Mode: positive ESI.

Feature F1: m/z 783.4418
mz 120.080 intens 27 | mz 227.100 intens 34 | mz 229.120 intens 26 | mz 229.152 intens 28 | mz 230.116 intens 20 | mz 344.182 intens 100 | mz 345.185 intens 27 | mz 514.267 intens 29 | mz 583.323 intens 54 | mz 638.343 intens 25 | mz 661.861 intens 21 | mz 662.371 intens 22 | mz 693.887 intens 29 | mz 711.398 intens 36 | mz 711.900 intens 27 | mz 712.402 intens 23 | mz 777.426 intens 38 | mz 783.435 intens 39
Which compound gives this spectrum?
Fragments with one fitting formula: 120.080 C8H10N+. Commonly read as 120.080 (phenylalanine immonium), though other structures fit. Observed at 4.9 min.

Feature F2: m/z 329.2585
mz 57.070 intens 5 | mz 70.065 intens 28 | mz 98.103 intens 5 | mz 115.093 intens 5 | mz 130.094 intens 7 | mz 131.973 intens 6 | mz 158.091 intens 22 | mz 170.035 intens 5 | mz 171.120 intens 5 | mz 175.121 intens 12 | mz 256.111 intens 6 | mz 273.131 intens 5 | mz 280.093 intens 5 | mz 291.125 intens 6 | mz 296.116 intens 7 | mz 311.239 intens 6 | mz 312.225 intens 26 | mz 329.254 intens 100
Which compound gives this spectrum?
Fragments with one fitting formula: 70.065 C4H8N+, 57.070 C4H9+. Commonly read as 70.065 (proline immonium), though other structures fit. Observed at 5.1 min.

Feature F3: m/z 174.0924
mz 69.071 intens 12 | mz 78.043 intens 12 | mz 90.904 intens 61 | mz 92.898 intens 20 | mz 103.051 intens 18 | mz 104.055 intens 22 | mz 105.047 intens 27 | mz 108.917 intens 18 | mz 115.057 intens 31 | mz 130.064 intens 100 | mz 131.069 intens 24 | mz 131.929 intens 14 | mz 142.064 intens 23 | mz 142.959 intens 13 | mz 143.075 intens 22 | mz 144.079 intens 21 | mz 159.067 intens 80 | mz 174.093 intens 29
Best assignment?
Precursor loses CH2O to 144.079, CH4O to 142.064. Ion C11H12NO+, likely [M+H]+ of C11H11NO; structure open. Some main peaks are unassigned, so the spectrum may be mixed. Observed at 5.1 min.

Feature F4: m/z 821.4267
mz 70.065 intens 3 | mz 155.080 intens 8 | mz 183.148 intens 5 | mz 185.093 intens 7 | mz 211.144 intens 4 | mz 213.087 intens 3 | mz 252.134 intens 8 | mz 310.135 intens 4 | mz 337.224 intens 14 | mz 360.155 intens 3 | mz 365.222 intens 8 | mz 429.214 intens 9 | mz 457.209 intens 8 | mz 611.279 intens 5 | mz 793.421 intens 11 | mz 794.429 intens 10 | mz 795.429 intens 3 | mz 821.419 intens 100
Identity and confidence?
Precursor loses CO to 793.421. Assigned ions: 793.421 C40H57N8O9+, 365.222 C23H29N2O2+, 252.134 C12H18N3O3+, 211.144 C11H19N2O2+, 185.093 C8H13N2O3+, 70.065 C4H8N+. Ion C41H57N8O10+, likely [M+H]+ of C41H56N8O10; structure open. Observed at 5.1 min.

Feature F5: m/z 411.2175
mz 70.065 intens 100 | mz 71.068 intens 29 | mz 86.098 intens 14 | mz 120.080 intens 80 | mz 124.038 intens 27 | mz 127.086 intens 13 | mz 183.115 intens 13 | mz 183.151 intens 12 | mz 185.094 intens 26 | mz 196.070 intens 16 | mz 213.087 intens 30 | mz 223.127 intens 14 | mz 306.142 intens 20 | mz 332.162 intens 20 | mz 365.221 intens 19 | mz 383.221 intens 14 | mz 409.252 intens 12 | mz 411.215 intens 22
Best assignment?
Fragments with one fitting formula: 120.080 C8H10N+, 70.065 C4H8N+. Commonly read as 120.080 (phenylalanine immonium), 70.065 (proline immonium), though other structures fit. Observed at 5.1 min.

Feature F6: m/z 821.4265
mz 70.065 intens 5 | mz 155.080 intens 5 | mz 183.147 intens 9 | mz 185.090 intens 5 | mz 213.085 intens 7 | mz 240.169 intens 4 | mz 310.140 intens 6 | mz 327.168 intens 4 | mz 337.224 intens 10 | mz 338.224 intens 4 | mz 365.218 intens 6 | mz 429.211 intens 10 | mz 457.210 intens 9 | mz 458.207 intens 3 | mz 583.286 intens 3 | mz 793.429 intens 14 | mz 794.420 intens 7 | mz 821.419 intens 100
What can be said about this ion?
Assigned ions: 155.080 C7H11N2O2+, 70.065 C4H8N+. Ion C41H57N8O10+, likely [M+H]+ of C41H56N8O10; structure open. Observed at 5.1 min.

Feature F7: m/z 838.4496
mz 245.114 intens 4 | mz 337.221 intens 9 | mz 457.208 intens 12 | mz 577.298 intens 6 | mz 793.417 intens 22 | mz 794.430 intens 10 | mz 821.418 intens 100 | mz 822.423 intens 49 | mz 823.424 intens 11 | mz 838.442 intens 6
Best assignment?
Precursor loses NH3 to 821.418, CH3NO to 793.417. Observed at 5.2 min.

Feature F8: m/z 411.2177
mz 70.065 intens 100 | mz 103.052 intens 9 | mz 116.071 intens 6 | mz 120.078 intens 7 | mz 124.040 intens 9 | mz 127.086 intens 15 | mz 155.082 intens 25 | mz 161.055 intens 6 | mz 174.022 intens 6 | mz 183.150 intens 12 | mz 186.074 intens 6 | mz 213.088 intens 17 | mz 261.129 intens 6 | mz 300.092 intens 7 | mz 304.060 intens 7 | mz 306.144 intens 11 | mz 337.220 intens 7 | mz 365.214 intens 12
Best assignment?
Fragments with one fitting formula: 116.071 C5H10NO2+, 70.065 C4H8N+. Commonly read as 70.065 (proline immonium), though other structures fit. Observed at 5.2 min.

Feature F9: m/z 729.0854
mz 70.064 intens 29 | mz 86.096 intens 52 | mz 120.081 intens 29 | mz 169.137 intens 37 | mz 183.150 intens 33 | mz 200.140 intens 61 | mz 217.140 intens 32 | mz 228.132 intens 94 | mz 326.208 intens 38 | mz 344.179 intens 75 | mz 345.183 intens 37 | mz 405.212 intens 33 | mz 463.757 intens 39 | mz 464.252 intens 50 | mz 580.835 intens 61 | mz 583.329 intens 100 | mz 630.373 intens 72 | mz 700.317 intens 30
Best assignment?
Fragments with one fitting formula: 120.081 C8H10N+, 86.096 C5H12N+, 70.064 C4H8N+. Commonly read as 120.081 (phenylalanine immonium), 86.096 (leucine or isoleucine immonium), 70.064 (proline immonium), though other structures fit. Observed at 5.2 min.

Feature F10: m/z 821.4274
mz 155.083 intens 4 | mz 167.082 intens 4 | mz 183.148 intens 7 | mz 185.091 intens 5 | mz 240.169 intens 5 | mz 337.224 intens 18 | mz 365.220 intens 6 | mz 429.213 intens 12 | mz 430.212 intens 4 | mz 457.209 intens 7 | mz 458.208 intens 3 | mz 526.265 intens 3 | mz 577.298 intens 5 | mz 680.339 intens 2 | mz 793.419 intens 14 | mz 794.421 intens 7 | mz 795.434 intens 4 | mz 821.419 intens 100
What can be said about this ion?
Fragments: 793.419 C40H57N8O9+, 183.148 C10H19N2O+. Ion C41H57N8O10+, likely [M+H]+ of C41H56N8O10; structure open. Observed at 5.2 min.

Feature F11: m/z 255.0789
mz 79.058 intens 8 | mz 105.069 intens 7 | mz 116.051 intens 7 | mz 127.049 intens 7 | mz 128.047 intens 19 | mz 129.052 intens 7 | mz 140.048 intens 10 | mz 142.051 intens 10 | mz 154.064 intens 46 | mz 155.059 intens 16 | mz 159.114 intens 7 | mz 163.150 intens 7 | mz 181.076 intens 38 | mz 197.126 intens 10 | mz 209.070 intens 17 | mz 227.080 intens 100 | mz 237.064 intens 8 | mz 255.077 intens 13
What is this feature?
Precursor loses CH2O2 to 209.070, C2H2O3 to 181.076. Peaks explained: 181.076 C12H9N2+, 154.064 C11H8N+. Ion C14H11N2O3+, likely [M+H]+ of C14H10N2O3; structure open. Observed at 5.3 min.

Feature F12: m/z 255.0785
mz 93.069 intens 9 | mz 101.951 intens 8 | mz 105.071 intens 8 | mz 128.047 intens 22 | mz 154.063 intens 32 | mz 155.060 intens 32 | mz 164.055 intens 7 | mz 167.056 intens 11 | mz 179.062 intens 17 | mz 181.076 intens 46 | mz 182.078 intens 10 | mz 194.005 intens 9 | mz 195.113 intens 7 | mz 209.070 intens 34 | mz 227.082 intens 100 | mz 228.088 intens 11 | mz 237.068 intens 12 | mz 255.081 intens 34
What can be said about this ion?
Precursor loses CO to 227.082, CH2O2 to 209.070, C2H2O3 to 181.076. Assigned ions: 227.082 C13H11N2O2+, 209.070 C13H9N2O+, 181.076 C12H9N2+. Ion C14H11N2O3+, likely [M+H]+ of C14H10N2O3; structure open. Observed at 5.3 min.

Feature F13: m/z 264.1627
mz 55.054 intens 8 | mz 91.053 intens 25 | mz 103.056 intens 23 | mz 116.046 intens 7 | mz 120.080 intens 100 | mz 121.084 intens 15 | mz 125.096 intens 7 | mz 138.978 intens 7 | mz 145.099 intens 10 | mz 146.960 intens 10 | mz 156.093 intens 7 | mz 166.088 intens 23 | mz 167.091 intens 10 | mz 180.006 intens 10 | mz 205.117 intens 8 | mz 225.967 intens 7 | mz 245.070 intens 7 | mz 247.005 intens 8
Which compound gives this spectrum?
Fragment formulas: 120.080 C8H10N+, 91.053 C7H7+. [M+H]+ of C15H21NO3; a weak lead is Phe-C6:0, CCCCCC(=O)NC(Cc1ccccc1)C(=O)O or something close to it. Class: Carboxylic acids and derivatives. Observed at 5.3 min.
Candidates for C15H21NO3 [M+H]+, with the chance of each: 2-(4-methylpentanoylamino)-3-phenylpropanoic acid, CC(C)CCC(=O)NC(Cc1ccccc1)C(=O)O (0.14); Phe-C6:0, CCCCCC(=O)NC(Cc1ccccc1)C(=O)O (0.13); none of these (0.73)

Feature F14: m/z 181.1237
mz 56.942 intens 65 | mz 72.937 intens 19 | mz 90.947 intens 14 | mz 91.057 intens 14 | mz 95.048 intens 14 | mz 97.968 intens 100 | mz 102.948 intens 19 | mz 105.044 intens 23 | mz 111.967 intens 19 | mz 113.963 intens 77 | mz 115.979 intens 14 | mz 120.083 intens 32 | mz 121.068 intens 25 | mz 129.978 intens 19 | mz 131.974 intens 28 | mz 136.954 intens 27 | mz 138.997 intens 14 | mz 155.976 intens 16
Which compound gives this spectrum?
Not annotated. Observed at 5.3 min.

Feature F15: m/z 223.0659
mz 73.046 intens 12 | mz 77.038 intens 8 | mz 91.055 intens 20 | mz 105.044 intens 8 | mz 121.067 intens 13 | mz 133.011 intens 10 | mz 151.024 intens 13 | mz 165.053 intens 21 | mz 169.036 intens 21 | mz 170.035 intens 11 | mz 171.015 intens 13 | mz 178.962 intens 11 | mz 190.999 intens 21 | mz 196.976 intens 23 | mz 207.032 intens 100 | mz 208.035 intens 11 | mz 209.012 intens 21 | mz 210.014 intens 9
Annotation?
No confident match or formula. Observed at 5.4 min.

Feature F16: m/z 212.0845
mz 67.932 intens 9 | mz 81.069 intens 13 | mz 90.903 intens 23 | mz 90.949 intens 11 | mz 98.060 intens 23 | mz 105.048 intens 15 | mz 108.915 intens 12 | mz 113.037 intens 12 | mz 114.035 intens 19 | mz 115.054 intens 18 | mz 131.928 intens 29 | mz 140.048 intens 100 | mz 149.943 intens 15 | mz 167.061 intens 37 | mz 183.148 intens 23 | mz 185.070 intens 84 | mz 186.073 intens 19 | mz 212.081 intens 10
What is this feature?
Precursor loses CH3NO to 167.061. Ion C12H10N3O+, likely [M+H]+ of C12H9N3O; structure open. This scan alone may not settle the call. Observed at 5.4 min.

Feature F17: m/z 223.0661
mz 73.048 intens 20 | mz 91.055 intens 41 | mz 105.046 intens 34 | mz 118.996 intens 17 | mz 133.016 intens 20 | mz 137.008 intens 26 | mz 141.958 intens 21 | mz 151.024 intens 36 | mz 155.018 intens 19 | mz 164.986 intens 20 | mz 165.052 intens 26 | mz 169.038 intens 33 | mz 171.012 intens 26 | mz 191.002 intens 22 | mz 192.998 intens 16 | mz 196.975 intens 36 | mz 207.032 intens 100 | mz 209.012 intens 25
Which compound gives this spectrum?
Fragments with one fitting formula: 91.055 C7H7+. Commonly read as 91.055 (benzyl or tropylium), though other structures fit. Observed at 5.4 min.

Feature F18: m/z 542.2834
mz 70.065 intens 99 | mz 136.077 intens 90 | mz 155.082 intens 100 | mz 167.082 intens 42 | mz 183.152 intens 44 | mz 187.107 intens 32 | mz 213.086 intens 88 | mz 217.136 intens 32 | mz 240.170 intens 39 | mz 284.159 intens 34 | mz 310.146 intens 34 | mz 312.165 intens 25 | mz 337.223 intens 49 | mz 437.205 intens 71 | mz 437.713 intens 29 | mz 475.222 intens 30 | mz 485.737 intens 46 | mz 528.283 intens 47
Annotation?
Fragments with one fitting formula: 136.077 C8H10NO+, 70.065 C4H8N+. Commonly read as 136.077 (tyrosine immonium), 70.065 (proline immonium), though other structures fit. Observed at 5.4 min.

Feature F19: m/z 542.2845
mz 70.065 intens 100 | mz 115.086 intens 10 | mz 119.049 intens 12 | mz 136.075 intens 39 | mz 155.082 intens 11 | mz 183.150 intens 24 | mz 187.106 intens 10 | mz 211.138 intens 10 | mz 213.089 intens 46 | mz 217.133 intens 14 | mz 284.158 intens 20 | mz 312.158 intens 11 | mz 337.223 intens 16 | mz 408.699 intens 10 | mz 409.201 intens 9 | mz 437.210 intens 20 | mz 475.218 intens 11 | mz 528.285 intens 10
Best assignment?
Fragments with one fitting formula: 115.086 C5H11N2O+, 70.065 C4H8N+. Commonly read as 70.065 (proline immonium), though other structures fit. Observed at 5.5 min.

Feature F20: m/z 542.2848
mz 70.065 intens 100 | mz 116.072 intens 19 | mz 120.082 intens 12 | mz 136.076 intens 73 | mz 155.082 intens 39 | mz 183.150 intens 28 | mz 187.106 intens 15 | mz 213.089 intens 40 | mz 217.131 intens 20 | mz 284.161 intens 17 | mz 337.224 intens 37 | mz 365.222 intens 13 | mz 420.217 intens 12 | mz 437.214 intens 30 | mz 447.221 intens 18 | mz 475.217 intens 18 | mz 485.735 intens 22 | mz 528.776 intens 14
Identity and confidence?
Fragments with one fitting formula: 136.076 C8H10NO+, 70.065 C4H8N+. Commonly read as 136.076 (tyrosine immonium), 70.065 (proline immonium), though other structures fit. Observed at 5.5 min.

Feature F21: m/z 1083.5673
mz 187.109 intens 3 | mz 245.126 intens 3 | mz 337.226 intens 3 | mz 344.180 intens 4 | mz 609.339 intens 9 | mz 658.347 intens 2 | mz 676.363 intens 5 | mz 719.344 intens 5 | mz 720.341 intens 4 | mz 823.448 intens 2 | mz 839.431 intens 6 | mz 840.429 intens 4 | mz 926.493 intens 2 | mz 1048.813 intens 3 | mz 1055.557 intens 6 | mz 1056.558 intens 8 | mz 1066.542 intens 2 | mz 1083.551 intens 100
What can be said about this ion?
Precursor loses CO to 1055.557. Observed at 5.6 min.

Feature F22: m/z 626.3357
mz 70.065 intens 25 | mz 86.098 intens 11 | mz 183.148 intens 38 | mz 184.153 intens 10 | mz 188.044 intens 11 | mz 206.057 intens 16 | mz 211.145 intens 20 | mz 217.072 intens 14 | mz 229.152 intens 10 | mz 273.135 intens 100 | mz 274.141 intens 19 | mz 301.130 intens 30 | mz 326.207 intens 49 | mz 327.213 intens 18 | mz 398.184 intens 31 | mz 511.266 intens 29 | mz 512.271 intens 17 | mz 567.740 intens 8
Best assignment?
Main product ions: 398.184 C20H24N5O4+, 301.130 C15H17N4O3+, 273.135 C14H17N4O2+, 183.148 C10H19N2O+. Ion C31H44N7O7+, likely [M+H]+ of C31H43N7O7; structure open. Observed at 5.6 min.

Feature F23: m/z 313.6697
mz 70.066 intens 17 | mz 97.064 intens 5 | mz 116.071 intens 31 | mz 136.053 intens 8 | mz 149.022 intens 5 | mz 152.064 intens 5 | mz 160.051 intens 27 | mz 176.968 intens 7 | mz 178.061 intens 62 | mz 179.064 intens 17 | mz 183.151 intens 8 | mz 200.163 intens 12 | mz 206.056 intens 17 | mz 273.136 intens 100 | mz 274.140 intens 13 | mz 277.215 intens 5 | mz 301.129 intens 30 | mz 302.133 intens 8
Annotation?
Fragments with one fitting formula: 70.066 C4H8N+. Commonly read as 70.066 (proline immonium), though other structures fit. Observed at 5.6 min.

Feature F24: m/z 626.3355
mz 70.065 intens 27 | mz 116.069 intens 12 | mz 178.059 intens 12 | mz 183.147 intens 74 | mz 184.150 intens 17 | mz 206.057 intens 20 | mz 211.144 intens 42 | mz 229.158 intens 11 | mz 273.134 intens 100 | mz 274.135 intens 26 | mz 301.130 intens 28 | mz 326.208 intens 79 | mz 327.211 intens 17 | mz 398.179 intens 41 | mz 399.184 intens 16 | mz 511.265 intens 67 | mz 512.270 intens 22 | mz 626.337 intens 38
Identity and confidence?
Ion C31H44N7O7+, likely [M+H]+ of C31H43N7O7; structure open. Observed at 5.7 min.

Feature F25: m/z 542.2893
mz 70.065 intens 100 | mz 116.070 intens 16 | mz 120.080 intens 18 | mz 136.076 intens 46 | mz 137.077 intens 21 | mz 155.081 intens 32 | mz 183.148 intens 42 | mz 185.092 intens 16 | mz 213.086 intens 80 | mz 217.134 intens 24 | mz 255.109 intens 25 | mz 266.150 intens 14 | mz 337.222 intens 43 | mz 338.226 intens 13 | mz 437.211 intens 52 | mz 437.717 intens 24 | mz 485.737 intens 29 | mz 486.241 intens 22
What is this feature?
Fragments with one fitting formula: 116.070 C5H10NO2+, 70.065 C4H8N+. Commonly read as 70.065 (proline immonium), though other structures fit. Observed at 5.8 min.

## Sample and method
Instrument: Xevo G2 Q-Tof
This injection: run type: medium control
Study: Stachybotrys at
